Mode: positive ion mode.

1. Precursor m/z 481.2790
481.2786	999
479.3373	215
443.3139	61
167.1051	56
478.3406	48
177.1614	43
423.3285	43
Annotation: Composition C24H42NaO8+; not identified further. Another ion of the same compound would help confirm this. RT = 7.8 min

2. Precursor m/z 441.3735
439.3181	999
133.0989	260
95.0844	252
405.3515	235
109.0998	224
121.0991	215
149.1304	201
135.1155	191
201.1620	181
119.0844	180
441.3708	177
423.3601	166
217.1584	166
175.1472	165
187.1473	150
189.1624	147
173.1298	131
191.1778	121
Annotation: C30H49O2+; most likely C30H48O2 as [M+H]+. No structure assigned. Estimated probability 0.95. RT = 7.9 min.
Peak assignments: 441.3708 = precursor; 423.3601 = C30H47O+ loss of H2O; 405.3515 = C30H45+ loss of 2 H2O; 217.1584 = C15H21O+; 201.1620 = C15H21+; 191.1778 = C14H23+; 189.1624 = C14H21+; 187.1473 = C14H19+; 175.1472 = C13H19+; 135.1155 = C10H15+; 119.0844 = C9H11+; 109.0998 = C8H13+; 95.0844 = C7H11+

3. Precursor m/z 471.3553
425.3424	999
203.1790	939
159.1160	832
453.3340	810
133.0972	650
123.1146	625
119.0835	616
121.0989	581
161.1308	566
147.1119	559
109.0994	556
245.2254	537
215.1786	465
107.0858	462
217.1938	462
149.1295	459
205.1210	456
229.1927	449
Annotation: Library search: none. No formula scored well. RT = 8.0 min

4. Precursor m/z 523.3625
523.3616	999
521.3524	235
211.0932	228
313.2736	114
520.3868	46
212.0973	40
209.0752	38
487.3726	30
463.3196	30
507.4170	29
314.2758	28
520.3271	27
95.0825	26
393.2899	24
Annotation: Best ion formula, uncertain: C28H52NaO7+. This scan alone may not settle the call. RT = 8.1 min

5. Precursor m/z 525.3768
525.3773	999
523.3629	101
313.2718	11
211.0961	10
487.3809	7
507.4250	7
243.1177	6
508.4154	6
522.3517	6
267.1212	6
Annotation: C28H54NaO7+; most likely C28H54O7 as [M+Na]+. No structure assigned. RT = 8.1 min

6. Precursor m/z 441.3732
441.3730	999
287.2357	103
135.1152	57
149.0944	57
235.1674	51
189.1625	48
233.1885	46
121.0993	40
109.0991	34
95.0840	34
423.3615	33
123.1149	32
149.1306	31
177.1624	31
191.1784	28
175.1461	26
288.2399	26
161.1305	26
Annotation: [M+H]+ of C30H48O2; a weak lead is 11-oxo-alpha-amyrin, CC1CCC2(C)CCC3(C)C(=CC(=O)C4C5(C)CCC(O)C(C)(C)C5CCC43C)C2C1C or something close to it. Class: Prenol lipids. Estimated probability 0.62. RT = 8.5 min.
Peak assignments: 441.3730 = precursor; 423.3615 = C30H47O+ loss of H2O; 287.2357 = C20H31O+ loss of C10H18O; 235.1674 = C15H23O2+; 233.1885 = C16H25O+; 191.1784 = C14H23+; 189.1625 = C14H21+; 177.1624 = C13H21+; 135.1152 = C10H15+; 95.0840 = C7H11+
Ranked candidates for C30H48O2 [M+H]+: 11-oxo-alpha-amyrin, CC1CCC2(C)CCC3(C)C(=CC(=O)C4C5(C)CCC(O)C(C)(C)C5CCC43C)C2C1C, p=0.09; 11-oxo-beta-amyrin, CC1(C)CCC2(C)CCC3(C)C(=CC(=O)C4C5(C)CCC(O)C(C)(C)C5CCC43C)C2C1, p=0.07; none of these, p=0.84

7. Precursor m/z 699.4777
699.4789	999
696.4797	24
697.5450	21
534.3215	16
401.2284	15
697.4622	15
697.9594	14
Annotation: Best ion formula, uncertain: C40H68NaO8+. This scan alone may not settle the call. RT = 8.6 min

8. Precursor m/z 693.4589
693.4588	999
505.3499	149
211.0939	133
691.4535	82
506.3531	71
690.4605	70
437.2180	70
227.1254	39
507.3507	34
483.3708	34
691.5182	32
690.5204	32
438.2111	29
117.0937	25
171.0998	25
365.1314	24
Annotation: Best ion formula, uncertain: C37H66NaO10+. RT = 8.6 min.
Peak assignments: 693.4588 = precursor; 507.3507 = C26H51O9+ loss of C11H15NaO; 437.2180 = C21H34NaO8+; 227.1254 = C10H20NaO4+; 211.0939 = C9H16NaO4+; 171.0998 = C7H16NaO3+

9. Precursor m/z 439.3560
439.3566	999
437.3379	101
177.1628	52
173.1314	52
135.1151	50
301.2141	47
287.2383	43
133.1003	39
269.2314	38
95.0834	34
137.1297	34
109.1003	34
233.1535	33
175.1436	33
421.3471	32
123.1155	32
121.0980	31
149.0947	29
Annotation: Composition C30H47O2+; not identified further. Estimated probability 0.94. RT = 8.7 min.
Peak assignments: 439.3566 = precursor; 421.3471 = C30H45O+ loss of H2O; 301.2141 = C20H29O2+ loss of C10H18; 287.2383 = C20H31O+ loss of C10H16O; 233.1535 = C15H21O2+; 177.1628 = C13H21+; 173.1314 = C13H17+; 149.0947 = C10H13O+; 133.1003 = C10H13+; 123.1155 = C9H15+; 109.1003 = C8H13+

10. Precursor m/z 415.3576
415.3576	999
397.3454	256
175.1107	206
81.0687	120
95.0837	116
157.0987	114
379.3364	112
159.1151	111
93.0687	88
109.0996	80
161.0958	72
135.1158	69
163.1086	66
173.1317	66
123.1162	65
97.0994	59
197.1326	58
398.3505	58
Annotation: C28H47O2+; most likely C28H46O2 as [M+H]+. No structure assigned. Class: Steroids and steroid derivatives. Estimated probability 0.80. RT = 8.8 min.
Peak assignments: 415.3576 = precursor; 397.3454 = C28H45O+ loss of H2O; 379.3364 = C28H43+ loss of 2 H2O; 197.1326 = C15H17+; 175.1107 = C12H15O+; 173.1317 = C13H17+; 161.0958 = C11H13O+; 135.1158 = C10H15+; 123.1162 = C9H15+; 109.0996 = C8H13+; 97.0994 = C7H13+; 93.0687 = C7H9+; 81.0687 = C6H9+
Ranked candidates for C28H46O2 [M+H]+: 7-Ketocampesterol, CC(C)C(C)CCC(C)C1CCC2C3C(=O)C=C4CC(O)CCC4(C)C3CCC12C, p=0.12; CC(C)C(C)CCC(C)C1CCC2C3C(C=O)=C4CC(O)CCC4(C)C3CCC12C, p=0.10; 5a-Campestan-3,6-dion, CC(C)C(C)CCC(C)C1CCC2C3CC(=O)C4CC(=O)CCC4(C)C3CCC12C, p=0.04; CCC(CCCC1CCC2C3C(=O)C=C4CC(O)CCC4(C)C3CCC12C)C(C)C, p=0.04; CC(CCCC(C)(C)C)C1CCC2C3C(=O)C=C4CC(O)CCC4(C)C3CCC12C, p=0.03; none of these, p=0.67

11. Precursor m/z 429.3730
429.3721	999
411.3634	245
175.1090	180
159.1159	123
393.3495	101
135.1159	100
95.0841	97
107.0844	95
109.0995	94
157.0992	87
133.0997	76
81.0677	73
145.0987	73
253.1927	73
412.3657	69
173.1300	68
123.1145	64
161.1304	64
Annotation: [M+H]+ of C29H48O2; a weak lead is CCC(CCC(C)C1CCC2C3C(=O)C=C4CC(O)CCC4(C)C3CCC12C)C(C)C or something close to it. Class: Steroids and steroid derivatives. Estimated probability 0.51. RT = 9.1 min.
Peak assignments: 429.3721 = precursor; 411.3634 = C29H47O+ loss of H2O; 393.3495 = C29H45+ loss of 2 H2O; 159.1159 = C12H15+; 135.1159 = C10H15+; 133.0997 = C10H13+; 109.0995 = C8H13+; 107.0844 = C8H11+; 95.0841 = C7H11+
Ranked candidates for C29H48O2 [M+H]+: CCC(CCC(C)C1CCC2C3C(=O)C=C4CC(O)CCC4(C)C3CCC12C)C(C)C, p=0.24; 6alpha-hydroxystigmast-4-en-3-one, CCC(CCC(C)C1CCC2C3CC(O)C4=CC(=O)CCC4(C)C3CCC12C)C(C)C, p=0.10; CCC(CCC(C)C1CCC2C3C(C=O)=C4CC(O)CCC4(C)C3CCC12C)C(C)C, p=0.05; none of these, p=0.61

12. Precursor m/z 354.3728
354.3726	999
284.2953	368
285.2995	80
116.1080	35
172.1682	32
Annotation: [M+H]+ of C23H47NO; a weak lead is N-(3-methylbutyl)octadecanamide, CCCCCCCCCCCCCCCCCC(=O)NCCC(C)C or something close to it. Class: Fatty Acyls. Estimated probability 0.51. RT = 9.2 min.
Peak assignments: 354.3726 = precursor; 284.2953 = C18H38NO+ loss of C5H10; 172.1682 = C10H22NO+ loss of C13H26; 116.1080 = C6H14NO+
Ranked candidates for C23H47NO [M+H]+: amylamine-C18:0, CCCCCCCCCCCCCCCCCC(=O)NCCCCC, p=0.28; N-(3-methylbutyl)octadecanamide, CCCCCCCCCCCCCCCCCC(=O)NCCC(C)C, p=0.07; none of these, p=0.65

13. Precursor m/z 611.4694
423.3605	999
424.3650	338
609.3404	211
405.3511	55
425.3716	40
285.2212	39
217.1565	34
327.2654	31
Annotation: C39H63O5+; most likely C39H62O5 as [M+H]+. No structure assigned. Class: Prenol lipids. Estimated probability 0.87. RT = 9.3 min.
Peak assignments: 423.3605 = C30H47O+ loss of C9H16O4; 405.3511 = C30H45+

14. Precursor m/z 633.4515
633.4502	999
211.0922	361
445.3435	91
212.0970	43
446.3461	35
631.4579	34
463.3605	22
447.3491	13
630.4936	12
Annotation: C39H62NaO5+; most likely C39H62O5 as [M+Na]+. No structure assigned. Class: Prenol lipids. Another ion of the same compound would help confirm this. Estimated probability 0.83. RT = 9.3 min.
Peak assignments: 633.4502 = precursor; 211.0922 = C9H16NaO4+

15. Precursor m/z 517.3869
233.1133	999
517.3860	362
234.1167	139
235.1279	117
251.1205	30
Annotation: C30H54NaO5+; most likely C30H54O5 as [M+Na]+. No structure assigned. Estimated probability 0.88. RT = 9.3 min.
Peak assignments: 517.3860 = precursor; 233.1133 = C12H18NaO3+

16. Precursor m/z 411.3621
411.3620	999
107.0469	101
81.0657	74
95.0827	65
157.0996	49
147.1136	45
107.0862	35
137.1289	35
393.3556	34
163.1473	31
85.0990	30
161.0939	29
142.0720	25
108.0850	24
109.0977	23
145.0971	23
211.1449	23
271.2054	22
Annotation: Composition C29H47O+; not identified further. This scan alone may not settle the call. RT = 9.8 min

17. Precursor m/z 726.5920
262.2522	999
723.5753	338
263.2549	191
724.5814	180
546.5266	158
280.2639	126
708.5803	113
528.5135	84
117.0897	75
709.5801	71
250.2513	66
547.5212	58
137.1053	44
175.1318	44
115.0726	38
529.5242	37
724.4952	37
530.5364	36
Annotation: Tentatively the lipid HexCer 36:2;O2 (C42H79NO8, [M+H]+). Estimated probability 0.62. RT = 9.8 min.
Peak assignments: 708.5803 = C42H78NO7+ loss of H2O; 547.5212 = C40H67+ loss of C2H13NO8; 546.5266 = C36H68NO2+ loss of C6H12O6; 528.5135 = C36H66NO+ loss of C6H14O7; 280.2639 = C18H34NO+; 262.2522 = C18H32N+; 250.2513 = C17H32N+; 175.1318 = C9H19O3+; 117.0897 = C6H13O2+

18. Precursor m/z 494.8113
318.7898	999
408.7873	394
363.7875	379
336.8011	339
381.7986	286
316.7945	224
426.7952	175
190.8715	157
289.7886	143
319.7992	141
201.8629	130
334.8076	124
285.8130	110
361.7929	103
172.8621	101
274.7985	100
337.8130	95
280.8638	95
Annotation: Reads as inorganic or metal-containing ion. Estimated probability 0.80. RT = 10.2 min

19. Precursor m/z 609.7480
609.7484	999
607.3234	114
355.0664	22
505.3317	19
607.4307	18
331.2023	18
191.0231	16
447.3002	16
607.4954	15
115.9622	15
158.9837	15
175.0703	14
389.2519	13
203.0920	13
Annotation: Reads as siloxane background ion. This scan alone may not settle the call. Estimated probability 0.93. RT = 10.3 min

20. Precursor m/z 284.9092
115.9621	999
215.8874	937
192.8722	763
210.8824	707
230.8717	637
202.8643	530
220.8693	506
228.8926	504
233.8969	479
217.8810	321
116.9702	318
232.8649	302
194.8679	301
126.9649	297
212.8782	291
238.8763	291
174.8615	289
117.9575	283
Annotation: Reads as inorganic or metal-containing ion. Estimated probability 0.80. RT = 10.4 min

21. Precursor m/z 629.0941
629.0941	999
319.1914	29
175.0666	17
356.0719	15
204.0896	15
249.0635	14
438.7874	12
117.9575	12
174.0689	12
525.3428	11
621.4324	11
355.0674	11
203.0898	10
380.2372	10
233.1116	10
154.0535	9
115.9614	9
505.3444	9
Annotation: Reads as siloxane background ion. This scan alone may not settle the call. Estimated probability 0.93. RT = 10.6 min

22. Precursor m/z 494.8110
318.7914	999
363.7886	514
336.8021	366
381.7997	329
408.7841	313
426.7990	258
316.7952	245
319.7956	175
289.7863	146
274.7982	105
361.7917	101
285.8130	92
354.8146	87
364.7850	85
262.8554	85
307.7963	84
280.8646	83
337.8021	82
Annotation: Reads as inorganic or metal-containing ion. Estimated probability 0.80. RT = 10.7 min

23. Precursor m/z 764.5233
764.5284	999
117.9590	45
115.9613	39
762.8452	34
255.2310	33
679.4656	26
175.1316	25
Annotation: Best ion formula, uncertain: C43H75NO8P+. This scan alone may not settle the call. RT = 10.7 min

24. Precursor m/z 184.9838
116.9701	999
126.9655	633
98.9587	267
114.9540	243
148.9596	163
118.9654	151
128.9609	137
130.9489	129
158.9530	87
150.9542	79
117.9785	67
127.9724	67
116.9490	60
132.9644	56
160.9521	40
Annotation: Reads as inorganic or metal-containing ion. Estimated probability 0.80. RT = 11.1 min

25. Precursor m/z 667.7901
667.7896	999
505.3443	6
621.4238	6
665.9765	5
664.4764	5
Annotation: Reads as inorganic or metal-containing ion. This scan alone may not settle the call. Estimated probability 0.71. RT = 11.1 min

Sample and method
Sample origin: Homo sapiens
Instrument: maXis
Method: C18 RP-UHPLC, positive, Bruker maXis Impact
Clinical group: pregnant
Treatment: before probiotic supplement
Material: rectal swab
Title: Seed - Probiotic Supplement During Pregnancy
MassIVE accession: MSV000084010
